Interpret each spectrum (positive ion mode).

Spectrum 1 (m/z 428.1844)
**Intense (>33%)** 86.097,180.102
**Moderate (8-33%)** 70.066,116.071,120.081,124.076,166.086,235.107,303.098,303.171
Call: By mass alone: 124.076 C7H10NO+, 86.097 C5H12N+, 70.066 C4H8N+. Observed at 3.0 min.

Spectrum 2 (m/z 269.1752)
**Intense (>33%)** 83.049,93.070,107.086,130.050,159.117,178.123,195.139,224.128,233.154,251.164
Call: Precursor loses H2O to 251.164, 2 H2O to 233.154. By mass alone: 107.086 C8H11+, 93.070 C7H9+, 83.049 C5H7O+. Observed at 3.1 min.

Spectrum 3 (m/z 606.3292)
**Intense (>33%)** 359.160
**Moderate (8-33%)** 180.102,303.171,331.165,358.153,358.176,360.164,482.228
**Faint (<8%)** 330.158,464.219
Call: Fragment formulas: 482.228 C26H32N3O6+, 359.160 C19H23N2O5+, 358.153 C17H20N5O4+, 180.102 C10H14NO2+. Best ion formula, uncertain: C33H44N5O6+. Confidence 0.57. Observed at 3.2 min.

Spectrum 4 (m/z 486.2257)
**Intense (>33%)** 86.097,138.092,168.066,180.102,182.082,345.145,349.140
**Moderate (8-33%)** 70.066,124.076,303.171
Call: Ranked ion formulas (unconfirmed): C18H42NNaO8PS+ 0.76. By mass alone: 168.066 C8H10NO3+, 138.092 C8H12NO+, 86.097 C5H12N+. Observed at 3.2 min.

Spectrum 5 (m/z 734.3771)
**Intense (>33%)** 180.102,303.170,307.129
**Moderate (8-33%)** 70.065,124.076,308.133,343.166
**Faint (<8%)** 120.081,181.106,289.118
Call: By mass alone: 124.076 C7H10NO+, 120.081 C8H10N+, 70.065 C4H8N+. Observed at 3.5 min.

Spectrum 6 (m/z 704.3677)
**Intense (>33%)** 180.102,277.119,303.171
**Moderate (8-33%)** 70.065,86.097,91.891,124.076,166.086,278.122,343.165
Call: By mass alone: 124.076 C7H10NO+, 86.097 C5H12N+, 70.065 C4H8N+. Observed at 3.5 min.

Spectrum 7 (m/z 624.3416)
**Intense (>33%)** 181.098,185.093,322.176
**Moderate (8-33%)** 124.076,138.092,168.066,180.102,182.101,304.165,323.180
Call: By mass alone: 168.066 C8H10NO3+, 138.092 C8H12NO+, 124.076 C7H10NO+. Observed at 3.5 min.

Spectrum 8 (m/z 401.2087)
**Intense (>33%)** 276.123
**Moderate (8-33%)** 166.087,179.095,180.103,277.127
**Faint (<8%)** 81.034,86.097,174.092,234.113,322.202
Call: Assigned ions: 276.123 C15H18NO4+, 180.103 C10H14NO2+, 166.087 C9H12NO2+. Best ion formula, uncertain: C22H29N2O5+. Confidence 0.71. Observed at 3.5 min.

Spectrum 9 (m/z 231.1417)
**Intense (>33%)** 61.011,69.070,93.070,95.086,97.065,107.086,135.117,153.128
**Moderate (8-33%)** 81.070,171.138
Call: By mass alone: 153.128 C10H17O+, 97.065 C6H9O+, 69.070 C5H9+. Observed at 3.6 min.

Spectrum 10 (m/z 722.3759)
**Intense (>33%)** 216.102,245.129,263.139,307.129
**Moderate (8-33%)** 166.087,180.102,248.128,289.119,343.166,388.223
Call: No confident match or formula. Observed at 3.6 min.

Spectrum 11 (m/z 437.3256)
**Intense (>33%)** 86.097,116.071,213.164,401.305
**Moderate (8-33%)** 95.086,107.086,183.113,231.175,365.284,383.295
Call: Precursor loses 2 H2O to 401.305, 3 H2O to 383.295. By mass alone: 116.071 C5H10NO2+, 95.086 C7H11+, 86.097 C5H12N+. Observed at 3.7 min.

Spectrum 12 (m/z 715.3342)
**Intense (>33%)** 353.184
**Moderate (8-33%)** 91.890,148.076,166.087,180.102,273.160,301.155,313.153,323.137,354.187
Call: Not annotated. Observed at 3.7 min.

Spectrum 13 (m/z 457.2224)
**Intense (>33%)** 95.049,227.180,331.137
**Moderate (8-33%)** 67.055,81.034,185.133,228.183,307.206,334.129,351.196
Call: Best ion formula, uncertain: C26H33O7+. Confidence 0.70. Observed at 3.7 min.

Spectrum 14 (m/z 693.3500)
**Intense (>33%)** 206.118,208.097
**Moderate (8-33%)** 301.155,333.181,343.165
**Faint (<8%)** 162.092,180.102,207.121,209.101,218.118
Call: Ranked ion formulas (unconfirmed): C37H49N4O9+ 0.12. Observed at 3.7 min.

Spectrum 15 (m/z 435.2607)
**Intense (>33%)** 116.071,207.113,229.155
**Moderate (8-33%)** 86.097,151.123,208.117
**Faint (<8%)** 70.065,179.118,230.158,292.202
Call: Best ion formula, uncertain: C22H35N4O5+. The call may need more than this one scan. Confidence 0.56. Observed at 3.7 min.

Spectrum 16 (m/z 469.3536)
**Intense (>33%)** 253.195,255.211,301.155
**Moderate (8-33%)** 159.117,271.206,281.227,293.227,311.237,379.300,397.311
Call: Best ion formula, uncertain: C27H49O6+. This scan alone may not settle the call. Much of the strong signal is not assigned to this ion. Observed at 3.7 min.

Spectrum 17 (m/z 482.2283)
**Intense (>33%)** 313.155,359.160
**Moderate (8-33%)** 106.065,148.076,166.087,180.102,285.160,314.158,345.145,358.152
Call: Best ion formula, uncertain: C26H32N3O6+. Confidence 0.72. Observed at 3.8 min.

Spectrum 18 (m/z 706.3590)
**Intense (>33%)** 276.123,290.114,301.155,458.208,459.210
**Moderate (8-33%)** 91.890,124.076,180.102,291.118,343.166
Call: By mass alone: 124.076 C7H10NO+. Observed at 3.9 min.

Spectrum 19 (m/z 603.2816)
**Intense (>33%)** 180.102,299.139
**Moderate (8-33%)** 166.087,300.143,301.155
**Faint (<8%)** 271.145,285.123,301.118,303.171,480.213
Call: C33H39N4O7+; most likely C33H38N4O7 as [M+H]+. No structure assigned. Confidence 0.90. Observed at 3.9 min.

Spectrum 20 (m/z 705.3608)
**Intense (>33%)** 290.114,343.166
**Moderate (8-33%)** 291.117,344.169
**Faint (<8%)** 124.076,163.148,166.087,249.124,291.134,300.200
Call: By mass alone: 166.087 C9H12NO2+, 163.148 C12H19+, 124.076 C7H10NO+. Observed at 4.1 min.

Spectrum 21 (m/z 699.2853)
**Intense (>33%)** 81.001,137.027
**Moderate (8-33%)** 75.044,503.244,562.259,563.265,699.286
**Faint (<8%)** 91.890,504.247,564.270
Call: By mass alone: 75.044 C3H7O2+. Observed at 4.4 min.

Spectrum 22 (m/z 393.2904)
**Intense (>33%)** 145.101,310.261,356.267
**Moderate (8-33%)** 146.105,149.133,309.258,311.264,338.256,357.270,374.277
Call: By mass alone: 149.133 C11H17+, 145.101 C11H13+. Observed at 4.7 min.

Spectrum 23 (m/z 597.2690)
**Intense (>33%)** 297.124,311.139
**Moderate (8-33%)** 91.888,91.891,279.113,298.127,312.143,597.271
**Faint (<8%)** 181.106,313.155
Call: C34H37N4O6+; most likely C34H36N4O6 as [M+H]+. No structure assigned. Confidence 0.88. Observed at 4.7 min.
Possible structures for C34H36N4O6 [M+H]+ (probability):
- C=CC1=C(C)C(C=c2[nH]c(=Cc3[nH]c(C=C4NC(=O)C(C)=C4C=C)c(C)c3CCC(=O)O)c(CCC(=O)OC)c2C)=NC1=O (in silico) 0.05
- C=CC1=C(C)C(C=c2[nH]c(=Cc3[nH]c(C=C4NC(=O)C(C)=C4C=C)c(C)c3CCC(=O)OC)c(CCC(=O)O)c2C)=NC1=O (in silico) 0.05
- not listed 0.90

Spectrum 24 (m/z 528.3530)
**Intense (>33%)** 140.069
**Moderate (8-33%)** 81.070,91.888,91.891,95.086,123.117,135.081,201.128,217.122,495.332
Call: By mass alone: 123.117 C9H15+, 95.086 C7H11+, 81.070 C6H9+. Observed at 4.7 min.

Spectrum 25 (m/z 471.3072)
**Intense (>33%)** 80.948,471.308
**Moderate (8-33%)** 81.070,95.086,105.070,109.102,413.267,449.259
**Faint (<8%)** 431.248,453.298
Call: Best ion formula, uncertain: C27H44NaO5+. This scan alone may not settle the call. Confidence 0.71. Observed at 4.9 min.

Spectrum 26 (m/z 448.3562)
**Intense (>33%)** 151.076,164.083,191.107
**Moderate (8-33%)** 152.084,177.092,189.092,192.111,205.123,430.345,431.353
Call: Ranked ion formulas (unconfirmed): C24H51NO4P+ 0.23. Observed at 6.2 min.

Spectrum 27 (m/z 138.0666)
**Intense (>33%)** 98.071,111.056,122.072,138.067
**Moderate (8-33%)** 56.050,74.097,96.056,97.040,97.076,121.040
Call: Best ion formula, uncertain: C6H8N3O+. Confidence 0.74. Observed at 7.0 min.

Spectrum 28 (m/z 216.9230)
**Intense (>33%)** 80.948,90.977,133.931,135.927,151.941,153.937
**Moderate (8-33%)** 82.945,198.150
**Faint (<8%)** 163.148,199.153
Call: Likely inorganic or metal-containing ion. Confidence 0.80. Observed at 8.4 min.

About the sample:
Organism or sample type: Homo sapiens
Mass spectrometer: Q Exactive
Preparation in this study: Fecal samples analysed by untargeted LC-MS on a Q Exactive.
Material: feces
Clinical group: inflammatory bowel disease
Study: IBD Stool Samples Metabolomics
Keywords: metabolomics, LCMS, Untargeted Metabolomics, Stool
